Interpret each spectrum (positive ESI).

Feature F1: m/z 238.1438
Masse 109.0654 Int. 11 "C7H9O+"
Masse 119.0860 Int. 3
Masse 125.0157 Int. 3
Masse 136.1126 Int. 14 "C9H14N+"
Masse 137.0966 Int. 4
Masse 148.0761 Int. 4
Masse 150.1279 Int. 3
Masse 178.1232 Int. 100 "C11H16NO+ loss of C2H4O2"
Masse 238.1443 Int. 88 "precursor"
Assignment: Likely formula C13H19NO3 ([M+H]+, ion C13H20NO3+). Class: Azoles. It comes off at 2.7 min.

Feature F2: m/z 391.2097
Masse 57.0708 Int. 14 "C4H9+"
Masse 71.0864 Int. 11 "C5H11+"
Masse 79.0549 Int. 6 "C6H7+"
Masse 81.0708 Int. 6 "C6H9+"
Masse 91.0550 Int. 8 "C7H7+"
Masse 93.0705 Int. 7 "C7H9+"
Masse 105.0705 Int. 5 "C8H9+"
Masse 149.0238 Int. 100 "C8H5O3+"
Masse 167.0345 Int. 10 "C8H7O4+"
Masse 177.0890 Int. 22 "C9H14NaO2+"
Masse 207.1000 Int. 8 "C10H16NaO3+"
Masse 283.1510 Int. 8
Masse 373.2017 Int. 6 "C20H30NaO5+ loss of H2O"
Masse 391.2098 Int. 83 "precursor"
Assignment: Best ion formula, uncertain: C20H32NaO6+. It comes off at 2.7 min.

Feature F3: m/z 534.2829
Masse 67.0550 Int. 56 "C5H7+"
Masse 79.0550 Int. 56 "C6H7+"
Masse 86.0971 Int. 46 "C5H12N+"
Masse 91.0549 Int. 72 "C7H7+"
Masse 93.0705 Int. 46 "C7H9+"
Masse 98.9848 Int. 44 "H4O4P+"
Masse 104.1076 Int. 75 "C5H14NO+"
Masse 105.0705 Int. 46 "C8H9+"
Masse 117.0703 Int. 51 "C9H9+"
Masse 131.0859 Int. 42 "C10H11+"
Masse 184.0739 Int. 85 "C5H15NO4P+"
Masse 375.2534 Int. 100 "C23H35O4+"
Masse 416.1840 Int. 48 "C19H31NO7P+"
Masse 498.2629 Int. 43 "C25H41NO7P+ loss of 2 H2O"
Assignment: Best ion formula, uncertain: C25H45NO9P+. This ion alone may not settle the call. It comes off at 2.6 min.

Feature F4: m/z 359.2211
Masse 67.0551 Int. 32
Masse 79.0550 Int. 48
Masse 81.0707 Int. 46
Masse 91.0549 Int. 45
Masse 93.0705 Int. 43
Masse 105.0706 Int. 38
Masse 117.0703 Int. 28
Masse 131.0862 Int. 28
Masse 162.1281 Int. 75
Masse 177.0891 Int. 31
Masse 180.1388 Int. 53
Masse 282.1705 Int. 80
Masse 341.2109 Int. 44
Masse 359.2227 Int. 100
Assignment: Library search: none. No formula scored well. Small ions: 162.1281 C11H16N+, 131.0862 C10H11+, 117.0703 C9H9+, 105.0706 C8H9+, 93.0705 C7H9+, 91.0549 C7H7+, 81.0707 C6H9+, 79.0550 C6H7+, 67.0551 C5H7+. Possible markers: 91.0549 (benzyl or tropylium). It comes off at 2.8 min.

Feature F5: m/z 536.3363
Masse 60.0817 Int. 14 "C3H10N+"
Masse 67.0550 Int. 4
Masse 71.0738 Int. 5
Masse 81.0706 Int. 4
Masse 86.0972 Int. 47 "C5H12N+"
Masse 93.0705 Int. 2
Masse 95.0861 Int. 3
Masse 98.9849 Int. 5 "H4O4P+"
Masse 104.1077 Int. 84 "C5H14NO+"
Masse 125.0004 Int. 24 "C2H6O4P+"
Masse 184.0740 Int. 100 "C5H15NO4P+"
Masse 500.3164 Int. 4 "C26H47NO6P+ loss of 2 H2O"
Masse 518.3259 Int. 49 "C26H49NO7P+ loss of H2O"
Masse 536.3321 Int. 5 "precursor"
Assignment: Tentatively the lipid LPC 18:2;O (C26H50NO8P, [M+H]+). It comes off at 2.7 min.

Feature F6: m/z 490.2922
Masse 57.0708 Int. 13 "C4H9+"
Masse 60.0817 Int. 18 "C3H10N+"
Masse 67.0550 Int. 10 "C5H7+"
Masse 81.0708 Int. 9 "C6H9+"
Masse 86.0972 Int. 67 "C5H12N+"
Masse 95.0863 Int. 9 "C7H11+"
Masse 104.1077 Int. 81 "C5H14NO+"
Masse 105.0706 Int. 8 "C8H9+"
Masse 125.0005 Int. 26
Masse 146.9823 Int. 23 "C2H5NaO4P+"
Masse 184.0740 Int. 100
Masse 285.2428 Int. 12 "C17H33O3+"
Masse 431.2181 Int. 27 "C19H37NaO7P+ loss of C3H9N"
Masse 490.2959 Int. 65 "precursor"
Assignment: Best ion formula, uncertain: C22H46NNaO7P+. This ion alone may not settle the call. It comes off at 2.8 min.

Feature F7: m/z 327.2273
Masse 57.0708 Int. 11 "C4H9+"
Masse 71.0864 Int. 11 "C5H11+"
Masse 72.0816 Int. 13 "C4H10N+"
Masse 79.0550 Int. 4 "C6H7+"
Masse 81.0707 Int. 19 "C6H9+"
Masse 109.0655 Int. 7 "C7H9O+"
Masse 152.0711 Int. 71 "C8H10NO2+"
Masse 180.0661 Int. 100
Masse 197.0929 Int. 2
Masse 198.0768 Int. 7 "C9H12NO4+"
Masse 310.2018 Int. 6 "C17H28NO4+ loss of NH3"
Masse 310.3112 Int. 7
Assignment: Likely formula C17H27NO4 ([M+NH4]+, ion C17H31N2O4+). It comes off at 2.7 min.

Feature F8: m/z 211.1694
Masse 55.0552 Int. 48 "C4H7+"
Masse 57.0708 Int. 55 "C4H9+"
Masse 67.0551 Int. 59 "C5H7+"
Masse 69.0707 Int. 36 "C5H9+"
Masse 81.0707 Int. 68 "C6H9+"
Masse 83.0863 Int. 37 "C6H11+"
Masse 93.0706 Int. 24 "C7H9+"
Masse 95.0862 Int. 100 "C7H11+"
Masse 97.1019 Int. 22 "C7H13+"
Masse 109.1018 Int. 53 "C8H13+"
Masse 119.0861 Int. 30
Masse 133.1017 Int. 29 "C10H13+ loss of C3H10O2"
Masse 175.1487 Int. 53 "C13H19+ loss of 2 H2O"
Masse 193.1594 Int. 25 "C13H21O+ loss of H2O"
Assignment: Probably FA 13:1;O, C13H24O3, as [M+H-H2O]+. It comes off at 2.7 min.

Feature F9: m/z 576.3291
Masse 60.0817 Int. 13 "C3H10N+"
Masse 71.0738 Int. 6
Masse 79.0550 Int. 4
Masse 86.0972 Int. 45 "C5H12N+"
Masse 91.0550 Int. 4
Masse 93.0706 Int. 3
Masse 98.9849 Int. 6 "H4O4P+"
Masse 104.1077 Int. 73 "C5H14NO+"
Masse 105.0705 Int. 3
Masse 125.0003 Int. 25 "C2H6O4P+"
Masse 184.0740 Int. 100 "C5H15NO4P+"
Masse 436.2101 Int. 3
Masse 558.3221 Int. 9 "C28H49NO8P+ loss of H2O"
Masse 576.3323 Int. 14 "precursor"
Assignment: Likely formula C28H50NO9P ([M+H]+, ion C28H51NO9P+). Class: Glycerophospholipids. It comes off at 2.7 min.

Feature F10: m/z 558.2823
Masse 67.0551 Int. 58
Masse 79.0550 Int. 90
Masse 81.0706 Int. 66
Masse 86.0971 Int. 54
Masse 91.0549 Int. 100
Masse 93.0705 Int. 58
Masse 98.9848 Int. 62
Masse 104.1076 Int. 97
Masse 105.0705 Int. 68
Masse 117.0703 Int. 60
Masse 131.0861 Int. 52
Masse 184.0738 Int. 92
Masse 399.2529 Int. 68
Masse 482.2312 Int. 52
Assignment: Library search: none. Candidate ion formulas, none certain: C27H45NO9P+, score 0.79. If right, neutral C27H44NO9P, [M+H]+. Under C27H45NO9P+: fragment formulas: 482.2312 C24H37NO7P+, 399.2529 C18H40O7P+, 184.0738 C5H15NO4P+, 131.0861 C10H11+, 117.0703 C9H9+, 105.0705 C8H9+, 104.1076 C5H14NO+, 98.9848 H4O4P+, 93.0705 C7H9+, 91.0549 C7H7+, 86.0971 C5H12N+, 81.0706 C6H9+, 79.0550 C6H7+, 67.0551 C5H7+. It comes off at 2.6 min.

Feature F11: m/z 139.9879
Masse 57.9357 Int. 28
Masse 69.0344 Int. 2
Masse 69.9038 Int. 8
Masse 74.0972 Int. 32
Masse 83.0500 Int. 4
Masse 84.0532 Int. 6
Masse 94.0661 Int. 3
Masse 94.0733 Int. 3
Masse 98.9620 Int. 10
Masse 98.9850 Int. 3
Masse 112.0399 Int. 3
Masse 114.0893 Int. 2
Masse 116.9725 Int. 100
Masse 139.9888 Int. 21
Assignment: Likely inorganic or metal-containing ion. It comes off at 2.6 min.

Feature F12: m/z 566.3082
Masse 60.0817 Int. 6 "C3H10N+"
Masse 67.0551 Int. 2
Masse 71.0738 Int. 3
Masse 86.0972 Int. 31 "C5H12N+"
Masse 98.9848 Int. 3
Masse 104.1077 Int. 3
Masse 125.0003 Int. 20
Masse 184.0739 Int. 100
Masse 566.3105 Int. 12 "precursor"
Assignment: Best ion formula, uncertain: C24H50NNaO10P+. This ion alone may not settle the call. It comes off at 2.6 min.

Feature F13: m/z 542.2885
Masse 67.0551 Int. 45 "C5H7+"
Masse 79.0551 Int. 44 "C6H7+"
Masse 81.0706 Int. 24 "C6H9+"
Masse 86.0972 Int. 51 "C5H12N+"
Masse 91.0549 Int. 64 "C7H7+"
Masse 93.0707 Int. 39 "C7H9+"
Masse 98.9849 Int. 32 "H4O4P+"
Masse 104.1077 Int. 81 "C5H14NO+"
Masse 105.0705 Int. 29 "C8H9+"
Masse 125.0005 Int. 28 "C2H6O4P+"
Masse 131.0859 Int. 24 "C10H11+"
Masse 184.0740 Int. 100 "C5H15NO4P+"
Masse 383.2599 Int. 23
Masse 401.2694 Int. 59
Assignment: Best ion formula, uncertain: C27H45NO8P+. It comes off at 2.8 min.

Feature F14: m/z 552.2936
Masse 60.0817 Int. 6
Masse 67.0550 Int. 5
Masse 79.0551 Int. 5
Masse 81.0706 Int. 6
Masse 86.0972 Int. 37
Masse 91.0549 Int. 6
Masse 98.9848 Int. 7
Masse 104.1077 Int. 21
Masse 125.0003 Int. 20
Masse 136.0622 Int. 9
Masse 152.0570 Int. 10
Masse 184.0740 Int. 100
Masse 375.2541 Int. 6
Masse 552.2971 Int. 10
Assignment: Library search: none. Candidate ion formulas, none certain: C30H43NNaO7+, score 0.11. Small ions: 104.1077 C5H14NO+, 91.0549 C7H7+, 86.0972 C5H12N+, 81.0706 C6H9+, 67.0550 C5H7+, 60.0817 C3H10N+. Possible markers: 104.1077 (choline). It comes off at 2.5 min.

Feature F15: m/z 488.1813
Masse 91.0550 Int. 46 "C7H7+"
Masse 107.0498 Int. 100 "C7H7O+"
Masse 130.0657 Int. 24 "C9H8N+"
Masse 137.0599 Int. 14 "C8H9O2+"
Masse 244.0722 Int. 20 "C12H10N3O3+"
Masse 252.1024 Int. 27 "C16H14NO2+"
Masse 276.1137 Int. 17 "C17H14N3O+"
Masse 281.1290 Int. 47 "C17H17N2O2+"
Masse 290.0771 Int. 13
Masse 304.1086 Int. 31 "C18H14N3O2+"
Masse 322.1195 Int. 17 "C18H16N3O3+"
Masse 350.1142 Int. 49 "C19H16N3O4+"
Masse 397.1278 Int. 15 "C20H19N3O6+•"
Masse 488.1773 Int. 20
Assignment: Likely formula C27H25N3O6 ([M+H]+, ion C27H26N3O6+). It comes off at 2.6 min.

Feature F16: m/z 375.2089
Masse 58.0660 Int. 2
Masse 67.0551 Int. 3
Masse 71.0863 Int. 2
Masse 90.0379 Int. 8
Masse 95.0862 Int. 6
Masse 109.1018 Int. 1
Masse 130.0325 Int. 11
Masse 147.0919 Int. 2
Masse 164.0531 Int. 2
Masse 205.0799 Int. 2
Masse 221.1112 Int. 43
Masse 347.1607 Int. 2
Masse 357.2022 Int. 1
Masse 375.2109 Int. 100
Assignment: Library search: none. Candidate ion formulas, none certain: C21H31N2O2S+, score 0.31. Small ions: 95.0862 C7H11+, 71.0863 C5H11+, 67.0551 C5H7+. It comes off at 2.6 min.

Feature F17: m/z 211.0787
Masse 55.0552 Int. 45 "C4H7+"
Masse 57.0708 Int. 100 "C4H9+"
Masse 67.0551 Int. 59 "C5H7+"
Masse 69.0707 Int. 33 "C5H9+"
Masse 81.0707 Int. 61 "C6H9+"
Masse 83.0863 Int. 32 "C6H11+"
Masse 93.0706 Int. 27 "C7H9+"
Masse 95.0862 Int. 94 "C7H11+"
Masse 109.1018 Int. 48 "C8H13+"
Masse 119.0861 Int. 27 "C9H11+ loss of C2H4O2S"
Masse 123.1173 Int. 23 "C9H15+ loss of C2O2S"
Masse 133.1017 Int. 33 "C10H13+ loss of CH2O2S"
Masse 175.1487 Int. 45
Masse 211.0794 Int. 62 "precursor"
Assignment: Best ion formula, uncertain: C11H15O2S+. It comes off at 2.7 min.

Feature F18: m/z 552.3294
Masse 60.0817 Int. 14 "C3H10N+"
Masse 67.0551 Int. 2
Masse 71.0738 Int. 6
Masse 86.0971 Int. 48 "C5H12N+"
Masse 98.9848 Int. 4 "H4O4P+"
Masse 104.1076 Int. 75 "C5H14NO+"
Masse 125.0003 Int. 27 "C2H6O4P+"
Masse 184.0739 Int. 100 "C5H15NO4P+"
Masse 412.2103 Int. 3
Masse 452.2418 Int. 2
Masse 534.3209 Int. 11 "C26H49NO8P+ loss of H2O"
Masse 552.3319 Int. 16 "precursor"
Assignment: Tentatively the lipid LPC 18:2;O2 (C26H50NO9P, [M+H]+). It comes off at 2.6 min.

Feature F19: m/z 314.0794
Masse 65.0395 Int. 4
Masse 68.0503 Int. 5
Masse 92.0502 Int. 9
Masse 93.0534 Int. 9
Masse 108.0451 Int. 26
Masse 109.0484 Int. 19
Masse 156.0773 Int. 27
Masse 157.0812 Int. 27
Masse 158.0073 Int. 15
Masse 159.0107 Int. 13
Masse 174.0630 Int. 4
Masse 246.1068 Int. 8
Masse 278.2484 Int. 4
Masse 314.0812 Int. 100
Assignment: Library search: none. No formula scored well. Small ions: 156.0773 C6H10N3O2+, 108.0451 C6H6NO+, 92.0502 C6H6N+, 68.0503 C4H6N+, 65.0395 C5H5+. It comes off at 2.5 min.

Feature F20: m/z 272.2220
Masse 55.0552 Int. 8 "C4H7+"
Masse 57.0708 Int. 11 "C4H9+"
Masse 67.0551 Int. 10 "C5H7+"
Masse 69.0708 Int. 17 "C5H9+"
Masse 81.0707 Int. 12 "C6H9+"
Masse 83.0863 Int. 9 "C6H11+"
Masse 93.0706 Int. 7 "C7H9+"
Masse 95.0863 Int. 15 "C7H11+"
Masse 100.0763 Int. 9 "C5H10NO+"
Masse 109.1018 Int. 11 "C8H13+"
Masse 135.1174 Int. 7 "C10H15+"
Masse 208.2066 Int. 10 "C14H26N+ loss of CH2O2 + H2O"
Masse 254.2123 Int. 100 "C15H28NO2+ loss of H2O"
Masse 254.2485 Int. 26
Assignment: Tentatively Gly-C13:0, CCCCCCCCCCCCC(=O)NCC(=O)O or a related isomer (C15H29NO3, [M+H]+). It comes off at 2.7 min.

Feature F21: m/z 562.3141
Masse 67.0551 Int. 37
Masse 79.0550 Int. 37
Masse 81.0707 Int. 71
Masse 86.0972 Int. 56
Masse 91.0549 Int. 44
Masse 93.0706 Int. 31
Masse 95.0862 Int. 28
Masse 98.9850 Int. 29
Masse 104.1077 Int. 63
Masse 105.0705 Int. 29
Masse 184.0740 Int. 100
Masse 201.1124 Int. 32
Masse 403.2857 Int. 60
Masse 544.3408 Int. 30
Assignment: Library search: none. Candidate ion formulas, none certain: C27H49NO9P+, score 0.73. If right, neutral C27H48NO9P, [M+H]+. Under C27H49NO9P+: fragments: 403.2857 C25H39O4+, 201.1124 C10H17O4+, 184.0740 C5H15NO4P+, 105.0705 C8H9+, 104.1077 C5H14NO+, 98.9850 H4O4P+, 95.0862 C7H11+, 93.0706 C7H9+, 91.0549 C7H7+, 86.0972 C5H12N+, 81.0707 C6H9+, 79.0550 C6H7+, 67.0551 C5H7+. It comes off at 2.7 min.

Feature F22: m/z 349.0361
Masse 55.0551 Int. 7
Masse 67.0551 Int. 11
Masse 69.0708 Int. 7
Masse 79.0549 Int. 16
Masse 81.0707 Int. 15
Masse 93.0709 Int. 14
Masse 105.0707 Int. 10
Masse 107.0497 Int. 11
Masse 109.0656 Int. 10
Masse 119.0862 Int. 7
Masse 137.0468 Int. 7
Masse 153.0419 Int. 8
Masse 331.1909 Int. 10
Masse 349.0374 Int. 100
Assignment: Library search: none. Candidate ion formulas, none certain: C10H14N4O6PS+, score 0.11. Small ions: 119.0862 C9H11+, 109.0656 C7H9O+, 107.0497 C7H7O+, 105.0707 C8H9+, 93.0709 C7H9+, 81.0707 C6H9+, 79.0549 C6H7+, 69.0708 C5H9+, 67.0551 C5H7+, 55.0551 C4H7+. It comes off at 2.5 min.

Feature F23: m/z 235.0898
Masse 55.0188 Int. 23 "C3H3O+"
Masse 81.0708 Int. 3 "C6H9+"
Masse 93.0707 Int. 3 "C7H9+"
Masse 104.0172 Int. 15 "C3H6NOS+"
Masse 105.0705 Int. 4 "C8H9+"
Masse 112.1128 Int. 4
Masse 119.0860 Int. 3 "C9H11+"
Masse 122.0970 Int. 8 "C8H12N+"
Masse 132.0813 Int. 11 "C9H10N+"
Masse 147.0920 Int. 5 "C9H11N2+ loss of C3H4OS"
Masse 164.0533 Int. 13 "C9H10NS+ loss of C3H5NO"
Masse 181.0800 Int. 58 "C9H13N2S+ loss of C3H2O"
Masse 189.1281 Int. 5
Masse 235.0907 Int. 100 "precursor"
Assignment: Likely formula C12H14N2OS ([M+H]+, ion C12H15N2OS+). It comes off at 2.6 min.
Possible structures for C12H14N2OS [M+H]+ (probability): 2-(2,6-dimethylphenyl)imino-1,3-thiazinan-4-one, Cc1cccc(C)c1N=C1NC(=O)CCS1 0.28 | 2-(2,4-dimethylphenyl)imino-1,3-thiazinan-4-one, Cc1ccc(N=C2NC(=O)CCS2)c(C)c1 0.18 | other 0.54

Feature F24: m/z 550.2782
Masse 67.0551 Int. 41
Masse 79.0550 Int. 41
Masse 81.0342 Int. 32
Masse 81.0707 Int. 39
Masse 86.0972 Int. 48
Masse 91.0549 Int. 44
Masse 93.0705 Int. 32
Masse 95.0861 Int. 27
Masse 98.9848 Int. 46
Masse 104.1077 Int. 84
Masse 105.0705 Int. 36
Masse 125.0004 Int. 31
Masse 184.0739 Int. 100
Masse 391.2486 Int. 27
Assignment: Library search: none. Candidate ion formulas, none certain: C25H45NO10P+, score 0.64. Under C25H45NO10P+: fragment formulas: 391.2486 C23H35O5+, 184.0739 C5H15NO4P+, 125.0004 C2H6O4P+, 105.0705 C8H9+, 104.1077 C5H14NO+, 98.9848 H4O4P+, 95.0861 C7H11+, 93.0705 C7H9+, 91.0549 C7H7+, 86.0972 C5H12N+, 81.0707 C6H9+, 81.0342 C5H5O+, 79.0550 C6H7+, 67.0551 C5H7+. It comes off at 2.6 min.

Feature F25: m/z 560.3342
Masse 60.0817 Int. 14 "C3H10N+"
Masse 67.0551 Int. 4
Masse 71.0737 Int. 7
Masse 79.0550 Int. 3
Masse 81.0707 Int. 3
Masse 86.0972 Int. 54 "C5H12N+"
Masse 91.0549 Int. 4
Masse 98.9849 Int. 6 "H4O4P+"
Masse 104.1077 Int. 86 "C5H14NO+"
Masse 105.0706 Int. 3
Masse 125.0004 Int. 28 "C2H6O4P+"
Masse 184.0740 Int. 100 "C5H15NO4P+"
Masse 542.3267 Int. 18 "C28H49NO7P+ loss of H2O"
Masse 560.3375 Int. 18 "precursor"
Assignment: Likely formula C28H50NO8P ([M+H]+, ion C28H51NO8P+). It comes off at 2.8 min.

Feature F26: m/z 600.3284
Masse 60.0817 Int. 15 "C3H10N+"
Masse 67.0550 Int. 4 "C5H7+"
Masse 69.9832 Int. 5
Masse 71.0739 Int. 6
Masse 86.0972 Int. 66 "C5H12N+"
Masse 91.0549 Int. 5 "C7H7+"
Masse 98.9850 Int. 7 "H4O4P+"
Masse 104.1077 Int. 97 "C5H14NO+"
Masse 125.0004 Int. 34 "C2H6O4P+"
Masse 184.0740 Int. 100 "C5H15NO4P+"
Masse 342.1331 Int. 4 "C12H25NO8P+"
Masse 424.1658 Int. 4
Masse 582.3214 Int. 6 "C30H49NO8P+ loss of H2O"
Masse 600.3351 Int. 20 "precursor"
Assignment: Likely formula C30H50NO9P ([M+H]+, ion C30H51NO9P+). Class: Glycerophospholipids. It comes off at 2.7 min.

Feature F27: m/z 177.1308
Masse 57.0708 Int. 100 "C4H9+"
Masse 65.0065 Int. 5 "CH5OS+"
Masse 71.0863 Int. 84 "C5H11+"
Masse 79.0550 Int. 3
Masse 91.0548 Int. 3
Masse 93.0705 Int. 2
Masse 107.0498 Int. 4
Masse 107.0862 Int. 2
Masse 117.0705 Int. 8
Masse 131.0861 Int. 6
Masse 142.0781 Int. 3
Masse 161.0969 Int. 2
Masse 177.1310 Int. 59 "precursor"
Assignment: Likely formula C9H20OS ([M+H]+, ion C9H21OS+). It comes off at 2.7 min.

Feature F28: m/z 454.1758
Masse 91.0549 Int. 15 "C7H7+"
Masse 107.0498 Int. 90 "C7H7O+"
Masse 183.0810 Int. 21 "C13H11O+"
Masse 197.0716 Int. 11 "C12H9N2O+"
Masse 212.0824 Int. 5 "C12H10N3O+"
Masse 261.1027 Int. 23 "C17H13N2O+"
Masse 287.1057 Int. 9 "C15H15N2O4+"
Masse 288.1137 Int. 27 "C18H14N3O+"
Masse 300.1133 Int. 9
Masse 316.1087 Int. 7 "C19H14N3O2+"
Masse 352.1345 Int. 5 "C24H18NO2+"
Masse 394.1555 Int. 60 "C25H20N3O2+ loss of C2H4O2"
Masse 422.1508 Int. 54 "C26H20N3O3+ loss of CH4O"
Masse 454.1770 Int. 100 "precursor"
Assignment: Likely formula C27H23N3O4 ([M+H]+, ion C27H24N3O4+). It comes off at 2.8 min.
Possible structures for C27H23N3O4 [M+H]+ (probability): COC1(Cc2ccc(O)cc2)N=C2C(Cc3ccccc3)=NC(c3ccc(O)cc3)=CN2C1=O (in silico) 0.20 | other 0.80

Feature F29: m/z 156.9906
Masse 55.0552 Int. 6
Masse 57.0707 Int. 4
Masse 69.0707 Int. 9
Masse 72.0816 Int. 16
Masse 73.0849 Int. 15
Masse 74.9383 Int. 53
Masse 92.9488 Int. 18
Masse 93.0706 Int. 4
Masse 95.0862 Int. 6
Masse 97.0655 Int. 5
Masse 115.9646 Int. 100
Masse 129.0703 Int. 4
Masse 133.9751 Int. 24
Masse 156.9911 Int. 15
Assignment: Likely inorganic or metal-containing ion. It comes off at 2.6 min.

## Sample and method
Organism: Mus musculus
MS platform: Q Exactive Plus
This injection: health: healthy; method: C8 reverse phase, positive polarity, ddMS2, Q Exactive Plus; latitude and longitude as deposited: 35.19 N, 97.44 W; material: lung tissue; extract: methanol-water then dichloromethane-methanol; treatment: uninfected control
Title: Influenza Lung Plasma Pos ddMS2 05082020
